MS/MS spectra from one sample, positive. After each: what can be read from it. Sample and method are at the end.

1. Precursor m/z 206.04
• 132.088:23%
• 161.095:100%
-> Likely inorganic or metal-containing ion. A better scan would help confirm this. RT = 757 s

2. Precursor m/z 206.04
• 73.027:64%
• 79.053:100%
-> Likely inorganic or metal-containing ion. A better scan would help confirm this. RT = 759 s

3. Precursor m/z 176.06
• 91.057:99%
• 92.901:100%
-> Likely inorganic or metal-containing ion. A better scan would help confirm this. RT = 759 s

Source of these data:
Sample origin: Mus musculus
Instrument: ABI Sciex 5600 TripleTOF
Treatment: none (chow diet)
Material: serum
Genotype: Ahr heterozygous (Ahr+/-)
Sample: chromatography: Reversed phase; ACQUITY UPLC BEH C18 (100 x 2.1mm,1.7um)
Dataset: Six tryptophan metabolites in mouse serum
